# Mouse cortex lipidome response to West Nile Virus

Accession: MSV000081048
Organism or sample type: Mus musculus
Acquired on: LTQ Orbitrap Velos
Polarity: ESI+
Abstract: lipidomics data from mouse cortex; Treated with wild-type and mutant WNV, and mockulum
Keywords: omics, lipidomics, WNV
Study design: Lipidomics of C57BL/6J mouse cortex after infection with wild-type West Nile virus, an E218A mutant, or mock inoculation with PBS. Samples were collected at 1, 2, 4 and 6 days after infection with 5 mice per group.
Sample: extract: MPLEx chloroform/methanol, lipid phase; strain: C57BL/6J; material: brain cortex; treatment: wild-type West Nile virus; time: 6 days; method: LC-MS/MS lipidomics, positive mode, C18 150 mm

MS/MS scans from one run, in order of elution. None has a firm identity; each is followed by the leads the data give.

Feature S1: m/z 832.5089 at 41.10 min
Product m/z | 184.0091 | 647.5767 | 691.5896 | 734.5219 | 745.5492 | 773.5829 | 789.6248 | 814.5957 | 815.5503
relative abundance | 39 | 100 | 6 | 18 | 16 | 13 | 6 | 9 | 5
The ion is C46H75NO10P+. A better scan would help confirm this.
Annotated peaks: 647.5767 C45H75O2+

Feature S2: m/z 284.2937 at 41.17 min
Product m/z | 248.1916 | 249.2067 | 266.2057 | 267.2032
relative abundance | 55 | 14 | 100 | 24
Best ion formula, uncertain: C18H38NO+. Some main peaks are unassigned, so the spectrum may be mixed.

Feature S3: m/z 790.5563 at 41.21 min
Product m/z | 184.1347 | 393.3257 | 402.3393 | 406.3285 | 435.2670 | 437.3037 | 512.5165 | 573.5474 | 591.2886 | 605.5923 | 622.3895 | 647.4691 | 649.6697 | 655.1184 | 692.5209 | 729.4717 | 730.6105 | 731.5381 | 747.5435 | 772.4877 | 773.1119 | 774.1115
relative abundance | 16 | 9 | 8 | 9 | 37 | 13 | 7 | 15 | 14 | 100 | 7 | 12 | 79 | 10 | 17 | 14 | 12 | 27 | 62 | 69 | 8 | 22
Best ion formula, uncertain: C42H81NO10P+. A better scan would help confirm this.

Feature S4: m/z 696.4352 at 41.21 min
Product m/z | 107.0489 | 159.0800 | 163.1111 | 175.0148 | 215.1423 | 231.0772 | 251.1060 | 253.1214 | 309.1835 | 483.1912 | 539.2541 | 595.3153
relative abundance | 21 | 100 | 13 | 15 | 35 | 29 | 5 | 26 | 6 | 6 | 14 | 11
Fragments with one fitting formula: 107.0489 C7H7O+. Candidate ion formulas, none certain: C41H63NO6P+ (100% of fragment height). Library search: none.

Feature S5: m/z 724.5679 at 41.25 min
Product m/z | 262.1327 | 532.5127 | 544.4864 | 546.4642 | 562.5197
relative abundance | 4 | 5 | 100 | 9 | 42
C42H78NO8+; most likely C42H79NO9 as [M+H-H2O]+. No structure assigned.
Annotated peaks: 562.5197 C36H68NO3+; 544.4864 C39H62N+

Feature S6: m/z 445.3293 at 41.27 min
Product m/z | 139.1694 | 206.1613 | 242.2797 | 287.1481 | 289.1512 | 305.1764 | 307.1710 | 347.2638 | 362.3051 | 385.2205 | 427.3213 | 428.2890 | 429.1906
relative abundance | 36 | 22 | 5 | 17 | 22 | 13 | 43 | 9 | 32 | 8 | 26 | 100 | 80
Best ion formula, uncertain: C28H45O4+. Some main peaks are unassigned, so the spectrum may be mixed.

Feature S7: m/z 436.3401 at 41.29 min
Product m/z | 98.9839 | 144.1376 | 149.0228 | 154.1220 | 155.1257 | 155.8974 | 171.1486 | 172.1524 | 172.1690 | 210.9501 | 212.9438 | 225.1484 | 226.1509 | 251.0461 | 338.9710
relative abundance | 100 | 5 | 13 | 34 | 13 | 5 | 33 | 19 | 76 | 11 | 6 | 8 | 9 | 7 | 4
Best ion formula, uncertain: C26H46NO4+. This ion alone may not settle the call.

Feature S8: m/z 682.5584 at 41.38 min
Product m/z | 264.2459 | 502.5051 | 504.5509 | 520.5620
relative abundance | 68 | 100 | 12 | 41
Likely inorganic or metal-containing ion. A better scan would help confirm this.

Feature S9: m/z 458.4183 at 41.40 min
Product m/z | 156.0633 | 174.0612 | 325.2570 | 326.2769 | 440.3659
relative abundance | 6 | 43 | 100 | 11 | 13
The ion is C27H56NO4+. A better scan would help confirm this. Some main peaks are unassigned, so the spectrum may be mixed.

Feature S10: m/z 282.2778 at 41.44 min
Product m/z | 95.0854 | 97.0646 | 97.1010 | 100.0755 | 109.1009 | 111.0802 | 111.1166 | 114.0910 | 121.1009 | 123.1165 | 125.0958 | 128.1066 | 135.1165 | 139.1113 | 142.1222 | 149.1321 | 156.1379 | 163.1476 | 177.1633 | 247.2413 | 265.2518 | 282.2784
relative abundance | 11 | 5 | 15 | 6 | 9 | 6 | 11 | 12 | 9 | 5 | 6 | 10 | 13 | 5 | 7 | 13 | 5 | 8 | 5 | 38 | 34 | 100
Tentatively the lipid FA 18:1 amide (C18H35NO, [M+H]+).
Annotated peaks: 282.2784 precursor; 265.2518 C18H33O+; 247.2413 C18H31+; 156.1379 C9H18NO+; 149.1321 C11H17+; 142.1222 C8H16NO+; 139.1113 C9H15O+; 135.1165 C10H15+; 128.1066 C7H14NO+; 125.0958 C8H13O+; 123.1165 C9H15+; 121.1009 C9H13+; 114.0910 C6H12NO+; 111.1166 C8H15+; 111.0802 C7H11O+; 109.1009 C8H13+; 100.0755 C5H10NO+; 97.1010 C7H13+; 97.0646 C6H9O+; 95.0854 C7H11+

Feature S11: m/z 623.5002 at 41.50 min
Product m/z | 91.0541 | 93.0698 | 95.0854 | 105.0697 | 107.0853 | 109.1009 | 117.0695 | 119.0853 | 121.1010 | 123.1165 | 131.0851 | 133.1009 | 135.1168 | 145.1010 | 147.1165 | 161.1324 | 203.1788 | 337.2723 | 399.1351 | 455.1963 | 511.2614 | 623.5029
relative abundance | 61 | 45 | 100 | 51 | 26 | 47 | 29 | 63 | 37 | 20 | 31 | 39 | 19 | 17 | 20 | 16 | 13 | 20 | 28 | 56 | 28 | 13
C41H67O4+; most likely C41H68O5 as [M+H-H2O]+. No structure assigned. Class: Glycerolipids.
Annotated peaks: 623.5029 precursor; 337.2723 C21H37O3+; 203.1788 C15H23+; 161.1324 C12H17+; 147.1165 C11H15+; 145.1010 C11H13+; 135.1168 C10H15+; 133.1009 C10H13+; 131.0851 C10H11+; 123.1165 C9H15+; 121.1010 C9H13+; 119.0853 C9H11+; 117.0695 C9H9+; 109.1009 C8H13+; 107.0853 C8H11+; 105.0697 C8H9+; 95.0854 C7H11+; 93.0698 C7H9+; 91.0541 C7H7+

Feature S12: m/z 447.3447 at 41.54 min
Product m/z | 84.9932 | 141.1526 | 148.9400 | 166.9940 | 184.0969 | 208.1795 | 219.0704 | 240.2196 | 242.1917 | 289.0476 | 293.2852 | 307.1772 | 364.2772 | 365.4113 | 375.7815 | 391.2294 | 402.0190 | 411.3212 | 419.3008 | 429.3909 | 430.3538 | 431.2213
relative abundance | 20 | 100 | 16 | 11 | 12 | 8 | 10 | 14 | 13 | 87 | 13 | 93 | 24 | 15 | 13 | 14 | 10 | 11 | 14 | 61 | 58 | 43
Best ion formula, uncertain: C28H47O4+. A better scan would help confirm this. Some main peaks are unassigned, so the spectrum may be mixed.

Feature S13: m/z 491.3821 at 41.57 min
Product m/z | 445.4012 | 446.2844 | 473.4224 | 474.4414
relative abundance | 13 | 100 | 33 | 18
Best ion formula, uncertain: C29H51N2O4+. A better scan would help confirm this. Some main peaks are unassigned, so the spectrum may be mixed.

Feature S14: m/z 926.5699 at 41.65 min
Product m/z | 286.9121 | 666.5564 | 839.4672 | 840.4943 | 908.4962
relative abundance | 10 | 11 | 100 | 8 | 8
Best ion formula, uncertain: C49H85NO13P+. This ion alone may not settle the call.
Annotated peaks: 839.4672 C44H72O13P+

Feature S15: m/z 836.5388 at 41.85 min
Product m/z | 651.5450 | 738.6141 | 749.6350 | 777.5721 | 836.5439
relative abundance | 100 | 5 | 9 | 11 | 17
Best ion formula, uncertain: C46H79NO10P+. Class: Glycerophospholipids.
Annotated peaks: 836.5439 precursor; 651.5450 C40H76O4P+
